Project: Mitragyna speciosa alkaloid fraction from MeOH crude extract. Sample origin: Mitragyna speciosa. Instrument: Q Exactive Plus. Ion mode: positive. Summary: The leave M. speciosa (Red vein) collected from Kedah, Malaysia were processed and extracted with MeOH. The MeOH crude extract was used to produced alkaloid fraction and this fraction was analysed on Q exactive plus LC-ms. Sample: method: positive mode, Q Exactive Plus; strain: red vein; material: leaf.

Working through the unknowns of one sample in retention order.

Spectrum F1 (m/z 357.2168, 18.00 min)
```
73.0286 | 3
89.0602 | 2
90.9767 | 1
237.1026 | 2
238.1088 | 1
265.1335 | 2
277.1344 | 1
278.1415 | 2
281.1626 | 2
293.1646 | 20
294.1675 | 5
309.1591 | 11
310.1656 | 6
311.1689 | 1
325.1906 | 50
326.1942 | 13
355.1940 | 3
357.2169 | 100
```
Neutral losses: CH4O to 325.1906. Fragments with one fitting formula: 73.0286 C3H5O2+. Ranked ion formulas (unconfirmed): C21H29N2O3+, score 0.50. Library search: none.

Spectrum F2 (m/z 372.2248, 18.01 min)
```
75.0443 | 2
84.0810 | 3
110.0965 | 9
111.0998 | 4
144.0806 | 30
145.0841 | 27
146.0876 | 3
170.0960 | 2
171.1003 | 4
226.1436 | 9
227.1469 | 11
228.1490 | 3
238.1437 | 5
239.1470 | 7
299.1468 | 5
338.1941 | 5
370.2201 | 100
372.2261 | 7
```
Fragments with one fitting formula: 144.0806 C10H10N+, 110.0965 C7H12N+. No formula scored well. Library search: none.

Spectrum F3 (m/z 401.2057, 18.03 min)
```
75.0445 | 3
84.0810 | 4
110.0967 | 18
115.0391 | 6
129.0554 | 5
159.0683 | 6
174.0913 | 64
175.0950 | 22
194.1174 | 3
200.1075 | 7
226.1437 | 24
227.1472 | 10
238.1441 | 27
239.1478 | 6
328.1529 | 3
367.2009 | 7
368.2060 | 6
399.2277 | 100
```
Fragments with one fitting formula: 129.0554 C6H9O3+, 115.0391 C5H7O3+, 110.0967 C7H12N+. No formula scored well. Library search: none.

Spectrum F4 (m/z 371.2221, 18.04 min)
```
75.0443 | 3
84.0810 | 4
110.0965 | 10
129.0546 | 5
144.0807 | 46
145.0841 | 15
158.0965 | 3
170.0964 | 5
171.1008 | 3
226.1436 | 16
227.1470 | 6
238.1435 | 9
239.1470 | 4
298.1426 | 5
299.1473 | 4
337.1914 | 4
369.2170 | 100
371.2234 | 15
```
Fragments with one fitting formula: 144.0807 C10H10N+, 110.0965 C7H12N+. No formula scored well. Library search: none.

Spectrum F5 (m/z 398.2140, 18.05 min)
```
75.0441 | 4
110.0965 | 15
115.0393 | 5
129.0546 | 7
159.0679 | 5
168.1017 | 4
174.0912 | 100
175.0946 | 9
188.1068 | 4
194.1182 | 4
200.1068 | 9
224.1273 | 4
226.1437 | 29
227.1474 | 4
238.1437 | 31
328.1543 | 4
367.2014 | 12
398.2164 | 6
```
Best ion formula, uncertain: C23H29N2O4+. The selected precursor is its M+1 isotope peak. Estimated probability 0.65.

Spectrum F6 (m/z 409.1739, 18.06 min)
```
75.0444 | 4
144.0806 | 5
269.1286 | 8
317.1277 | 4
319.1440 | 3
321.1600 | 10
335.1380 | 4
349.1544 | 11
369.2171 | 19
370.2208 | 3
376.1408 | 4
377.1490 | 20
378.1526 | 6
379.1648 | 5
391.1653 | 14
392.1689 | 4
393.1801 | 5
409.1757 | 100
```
C23H25N2O5+; most likely C23H24N2O5 as [M+H]+. No structure assigned. A better scan would help confirm this. Estimated probability 0.88.
Fragment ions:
  409.1757 precursor
  391.1653 C23H23N2O4+
  379.1648 C22H23N2O4+
  377.1490 C22H21N2O4+
  376.1408 C22H20N2O4+•
  349.1544 C21H21N2O3+
  335.1380 C20H19N2O3+
  321.1600 C20H21N2O2+
  319.1440 C20H19N2O2+
  317.1277 C20H17N2O2+
  269.1286 C16H17N2O2+
  144.0806 C10H10N+
  75.0444 C3H7O2+

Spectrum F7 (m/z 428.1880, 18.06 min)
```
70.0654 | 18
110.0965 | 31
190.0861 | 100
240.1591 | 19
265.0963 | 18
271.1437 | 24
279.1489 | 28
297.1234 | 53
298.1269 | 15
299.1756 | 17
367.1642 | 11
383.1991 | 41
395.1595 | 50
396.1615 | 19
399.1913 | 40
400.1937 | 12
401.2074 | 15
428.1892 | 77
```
Fragments with one fitting formula: 110.0965 C7H12N+, 70.0654 C4H8N+. Commonly read as 70.0654 (proline immonium), though other structures fit. No formula scored well. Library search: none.

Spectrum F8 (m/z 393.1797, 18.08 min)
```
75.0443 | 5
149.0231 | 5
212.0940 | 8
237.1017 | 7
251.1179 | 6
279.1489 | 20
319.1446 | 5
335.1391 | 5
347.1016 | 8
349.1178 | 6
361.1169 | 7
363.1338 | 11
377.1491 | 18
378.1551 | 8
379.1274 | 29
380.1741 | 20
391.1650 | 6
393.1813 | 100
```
Composition C23H25N2O4+; not identified further. Estimated probability 0.91.
Fragment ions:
  393.1813 precursor
  380.1741 C22H24N2O4+•
  377.1491 C22H21N2O4+
  363.1338 C21H19N2O4+
  349.1178 C20H17N2O4+
  335.1391 C20H19N2O3+
  319.1446 C20H19N2O2+
  279.1489 C18H19N2O+
  251.1179 C16H15N2O+
  237.1017 C15H13N2O+
  212.0940 C13H12N2O+•
  149.0231 C8H5O3+
  75.0443 C3H7O2+

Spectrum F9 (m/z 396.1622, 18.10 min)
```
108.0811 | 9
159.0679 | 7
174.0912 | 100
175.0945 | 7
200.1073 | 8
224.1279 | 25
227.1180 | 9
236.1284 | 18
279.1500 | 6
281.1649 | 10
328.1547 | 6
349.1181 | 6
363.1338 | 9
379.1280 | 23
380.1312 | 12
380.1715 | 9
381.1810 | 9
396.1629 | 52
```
Best ion formula, uncertain: C22H23N2O5+. The selected precursor is its M+1 isotope peak. Estimated probability 0.67.

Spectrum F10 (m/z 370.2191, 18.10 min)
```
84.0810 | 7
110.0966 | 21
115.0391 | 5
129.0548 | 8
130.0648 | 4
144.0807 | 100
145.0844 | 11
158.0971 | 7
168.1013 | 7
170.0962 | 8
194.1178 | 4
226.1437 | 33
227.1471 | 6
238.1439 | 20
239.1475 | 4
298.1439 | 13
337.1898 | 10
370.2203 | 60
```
Tentatively Hirsutine, CCC1CN2CCc3c([nH]c4ccccc34)C2CC1C(=COC)C(=O)OC (C22H28N2O3, [M+H]+). The selected precursor is its M+1 isotope peak. Estimated probability 0.59.

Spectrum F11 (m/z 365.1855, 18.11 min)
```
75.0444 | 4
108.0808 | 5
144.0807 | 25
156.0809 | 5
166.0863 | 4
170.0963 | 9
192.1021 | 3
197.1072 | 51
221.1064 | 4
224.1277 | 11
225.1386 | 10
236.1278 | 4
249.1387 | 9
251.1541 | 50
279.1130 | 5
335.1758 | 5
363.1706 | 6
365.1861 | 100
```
C22H25N2O3+; most likely C22H24N2O3 as [M+H]+. No structure assigned. Estimated probability 0.70.
Fragment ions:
  365.1861 precursor
  335.1758 C21H23N2O2+
  279.1130 C17H15N2O2+
  251.1541 C17H19N2+
  249.1387 C17H17N2+
  236.1278 C13H18NO3+
  225.1386 C15H17N2+
  224.1277 C12H18NO3+
  221.1064 C15H13N2+
  197.1072 C13H13N2+
  192.1021 C11H14NO2+
  170.0963 C12H12N+
  166.0863 C9H12NO2+
  156.0809 C11H10N+
  144.0807 C10H10N+
  108.0808 C7H10N+
  75.0444 C3H7O2+

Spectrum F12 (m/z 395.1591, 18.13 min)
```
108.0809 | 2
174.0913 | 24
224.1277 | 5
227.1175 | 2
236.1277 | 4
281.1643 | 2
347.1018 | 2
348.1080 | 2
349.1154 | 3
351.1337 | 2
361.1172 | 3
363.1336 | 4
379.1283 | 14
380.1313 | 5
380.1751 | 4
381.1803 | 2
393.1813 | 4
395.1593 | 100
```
C22H23N2O5+; most likely C22H22N2O5 as [M+H]+. No structure assigned. Estimated probability 0.82.
Fragment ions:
  395.1593 precursor
  379.1283 C21H19N2O5+
  363.1336 C21H19N2O4+
  361.1172 C21H17N2O4+
  351.1337 C20H19N2O4+
  347.1018 C20H15N2O4+
  281.1643 C18H21N2O+
  236.1277 C13H18NO3+
  227.1175 C14H15N2O+
  224.1277 C12H18NO3+
  174.0913 C11H12NO+
  108.0809 C7H10N+

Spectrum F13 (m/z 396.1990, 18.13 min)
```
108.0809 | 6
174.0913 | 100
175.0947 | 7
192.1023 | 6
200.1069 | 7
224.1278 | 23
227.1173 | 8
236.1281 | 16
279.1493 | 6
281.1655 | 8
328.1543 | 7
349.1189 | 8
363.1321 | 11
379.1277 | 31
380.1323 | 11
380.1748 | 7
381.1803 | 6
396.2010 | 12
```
C23H27N2O4+; most likely C23H26N2O4 as [M+H]+. No structure assigned. The selected precursor is its M+1 isotope peak. Estimated probability 0.80.

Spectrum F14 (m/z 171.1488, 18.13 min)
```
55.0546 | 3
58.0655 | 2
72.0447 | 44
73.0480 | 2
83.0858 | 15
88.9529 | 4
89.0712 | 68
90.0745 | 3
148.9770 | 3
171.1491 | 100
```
C9H19N2O+; most likely C9H18N2O as [M+H]+. No structure assigned. Estimated probability 0.90.
Fragment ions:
  171.1491 precursor
  89.0712 C3H9N2O+
  83.0858 C6H11+
  72.0447 C3H6NO+
  55.0546 C4H7+
Ranked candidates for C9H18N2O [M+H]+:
  3-Cyclohexyl-1,1-dimethylurea, CN(C)C(=O)NC1CCCCC1: 0.14
  none of these: 0.86

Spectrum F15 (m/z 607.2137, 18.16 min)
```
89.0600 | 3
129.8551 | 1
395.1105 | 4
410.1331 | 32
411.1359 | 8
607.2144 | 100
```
C31H36NaO11+; most likely C31H36O11 as [M+Na]+. No structure assigned. Likely class: Furanoid lignans. Estimated probability 0.96.
Fragment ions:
  607.2144 precursor
  410.1331 C21H23NaO7+•
  89.0600 C4H9O2+
Ranked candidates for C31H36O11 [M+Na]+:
  buddlenol B, COc1cc(C(O)C(CO)Oc2c(OC)cc(C3Oc4c(OC)cc(C=CCO)cc4C3CO)cc2OC)ccc1O: 0.25
  Hedyotol C, COc1cc(C(O)C(CO)Oc2c(OC)cc(C3OCC4C(c5ccc(O)c(OC)c5)OCC34)cc2OC)ccc1O: 0.23
  none of these: 0.52

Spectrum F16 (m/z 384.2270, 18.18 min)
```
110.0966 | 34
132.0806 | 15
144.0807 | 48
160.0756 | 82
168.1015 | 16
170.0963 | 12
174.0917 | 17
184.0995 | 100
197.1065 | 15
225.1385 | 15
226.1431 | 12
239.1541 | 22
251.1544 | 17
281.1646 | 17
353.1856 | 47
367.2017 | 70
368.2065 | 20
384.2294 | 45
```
Best ion formula, uncertain: C22H30N3O3+. Estimated probability 0.85.
Fragment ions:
  384.2294 precursor
  367.2017 C22H27N2O3+
  353.1856 C21H25N2O3+
  281.1646 C18H21N2O+
  251.1544 C17H19N2+
  239.1541 C16H19N2+
  226.1431 C12H20NO3+
  225.1385 C15H17N2+
  197.1065 C13H13N2+
  184.0995 C12H12N2+•
  174.0917 C11H12NO+
  170.0963 C12H12N+
  168.1015 C9H14NO2+
  160.0756 C10H10NO+
  144.0807 C10H10N+
  132.0806 C9H10N+
  110.0966 C7H12N+

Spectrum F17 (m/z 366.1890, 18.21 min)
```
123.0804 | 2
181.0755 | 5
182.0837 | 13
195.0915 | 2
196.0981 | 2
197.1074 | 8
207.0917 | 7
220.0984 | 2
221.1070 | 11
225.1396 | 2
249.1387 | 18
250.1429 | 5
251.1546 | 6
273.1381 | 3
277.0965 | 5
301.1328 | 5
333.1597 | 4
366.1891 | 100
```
C22H25N2O3+; most likely C22H24N2O3 as [M+H]+. No structure assigned. The selected precursor is its M+1 isotope peak. Estimated probability 0.78.

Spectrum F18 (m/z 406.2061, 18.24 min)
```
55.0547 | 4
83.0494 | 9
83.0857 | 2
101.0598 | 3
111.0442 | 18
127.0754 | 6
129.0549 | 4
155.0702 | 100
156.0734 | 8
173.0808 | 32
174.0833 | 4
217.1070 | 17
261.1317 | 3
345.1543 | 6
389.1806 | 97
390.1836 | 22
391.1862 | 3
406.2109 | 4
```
Tentatively 1,4,7,14,17-pentaoxacyclotricosane-8,13,18,23-tetrone, O=C1CCCCC(=O)OCCOC(=O)CCCCC(=O)OCCOCCO1 (C18H28O9, [M+NH4]+). Likely class: Carboxylic acids and derivatives. Estimated probability 0.65.
Fragment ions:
  406.2109 precursor
  389.1806 C18H29O9+
  345.1543 C16H25O8+
  217.1070 C10H17O5+
  173.0808 C8H13O4+
  155.0702 C8H11O3+
  127.0754 C7H11O2+
  111.0442 C6H7O2+
  83.0494 C5H7O+
Ranked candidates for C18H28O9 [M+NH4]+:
  1,4,7,14,17-pentaoxacyclotricosane-8,13,18,23-tetrone, O=C1CCCCC(=O)OCCOC(=O)CCCCC(=O)OCCOCCO1: 0.65
  none of these: 0.35

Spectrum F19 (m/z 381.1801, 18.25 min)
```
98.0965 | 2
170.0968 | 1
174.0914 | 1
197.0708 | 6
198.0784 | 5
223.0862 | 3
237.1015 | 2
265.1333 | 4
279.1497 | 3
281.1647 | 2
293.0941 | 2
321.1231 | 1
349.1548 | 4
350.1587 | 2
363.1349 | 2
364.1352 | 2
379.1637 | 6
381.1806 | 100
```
Composition C22H25N2O4+; not identified further. May be an in-source fragment. Estimated probability 0.97.
Fragment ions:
  381.1806 precursor
  349.1548 C21H21N2O3+
  321.1231 C19H17N2O3+
  281.1647 C18H21N2O+
  279.1497 C18H19N2O+
  265.1333 C17H17N2O+
  237.1015 C15H13N2O+
  223.0862 C14H11N2O+
  198.0784 C12H10N2O+•
  197.0708 C12H9N2O+
  174.0914 C11H12NO+
  170.0968 C12H12N+
  98.0965 C6H12N+

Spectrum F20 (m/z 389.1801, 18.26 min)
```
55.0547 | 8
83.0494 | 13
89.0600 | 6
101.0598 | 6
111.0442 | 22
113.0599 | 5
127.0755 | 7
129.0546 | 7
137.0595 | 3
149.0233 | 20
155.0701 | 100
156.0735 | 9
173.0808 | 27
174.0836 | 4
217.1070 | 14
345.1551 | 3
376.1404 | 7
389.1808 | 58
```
Tentatively 1,4,7,14,17-pentaoxacyclotricosane-8,13,18,23-tetrone, O=C1CCCCC(=O)OCCOC(=O)CCCCC(=O)OCCOCCO1 (C18H28O9, [M+H]+). Estimated probability 0.64.
Fragment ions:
  389.1808 precursor
  217.1070 C10H17O5+
  173.0808 C8H13O4+
  155.0701 C8H11O3+
  149.0233 C8H5O3+
  129.0546 C6H9O3+
  127.0755 C7H11O2+
  113.0599 C6H9O2+
  111.0442 C6H7O2+
  101.0598 C5H9O2+
  89.0600 C4H9O2+
  83.0494 C5H7O+
  55.0547 C4H7+
Ranked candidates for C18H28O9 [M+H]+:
  1,4,7,14,17-pentaoxacyclotricosane-8,13,18,23-tetrone, O=C1CCCCC(=O)OCCOC(=O)CCCCC(=O)OCCOCCO1: 0.64
  none of these: 0.36

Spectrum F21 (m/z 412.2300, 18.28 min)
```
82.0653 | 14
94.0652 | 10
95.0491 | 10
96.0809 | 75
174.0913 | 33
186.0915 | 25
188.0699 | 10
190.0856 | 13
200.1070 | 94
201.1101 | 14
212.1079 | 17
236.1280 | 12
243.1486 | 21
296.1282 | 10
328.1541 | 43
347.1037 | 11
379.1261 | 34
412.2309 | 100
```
Fragments with one fitting formula: 96.0809 C6H10N+, 94.0652 C6H8N+, 82.0653 C5H8N+. No formula scored well. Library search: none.

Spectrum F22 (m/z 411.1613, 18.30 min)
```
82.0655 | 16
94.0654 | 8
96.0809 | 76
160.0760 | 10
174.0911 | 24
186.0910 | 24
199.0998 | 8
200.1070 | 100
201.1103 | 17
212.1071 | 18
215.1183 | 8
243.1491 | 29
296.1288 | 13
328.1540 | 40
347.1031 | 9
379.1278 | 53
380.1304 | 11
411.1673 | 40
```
Best ion formula, uncertain: C18H28NaO9+. Another ion of the same compound would help confirm this.

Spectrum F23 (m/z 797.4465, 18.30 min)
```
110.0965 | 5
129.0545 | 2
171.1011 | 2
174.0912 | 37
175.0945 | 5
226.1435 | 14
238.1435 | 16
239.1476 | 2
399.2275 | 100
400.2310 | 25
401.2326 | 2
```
[2M+H]+ of C23H30N2O4, probably Mitragynine, CCC1CN2CCc3c([nH]c4cccc(OC)c34)C2CC1C(=COC)C(=O)OC. Another ion of the same compound would help confirm this. Estimated probability 0.76.
Fragment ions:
  399.2275 C23H31N2O4+
  238.1435 C13H20NO3+
  226.1435 C12H20NO3+
  174.0912 C11H12NO+
  110.0965 C7H12N+

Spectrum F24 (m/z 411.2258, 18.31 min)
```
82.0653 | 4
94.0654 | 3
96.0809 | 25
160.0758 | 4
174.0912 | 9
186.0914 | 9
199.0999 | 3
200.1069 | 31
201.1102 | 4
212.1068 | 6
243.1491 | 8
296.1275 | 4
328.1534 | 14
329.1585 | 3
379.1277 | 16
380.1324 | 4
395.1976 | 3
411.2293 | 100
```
Fragments with one fitting formula: 96.0809 C6H10N+, 94.0654 C6H8N+, 82.0653 C5H8N+. No formula scored well. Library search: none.

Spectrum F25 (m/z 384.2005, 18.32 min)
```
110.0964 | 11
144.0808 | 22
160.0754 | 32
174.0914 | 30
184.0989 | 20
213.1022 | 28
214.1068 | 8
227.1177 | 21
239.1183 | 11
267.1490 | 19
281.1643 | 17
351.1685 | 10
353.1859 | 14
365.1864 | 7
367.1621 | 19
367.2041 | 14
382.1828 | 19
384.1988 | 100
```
C22H27N2O4+; most likely C22H26N2O4 as [M+H]+. No structure assigned. The selected precursor is its M+1 isotope peak. Estimated probability 0.82.
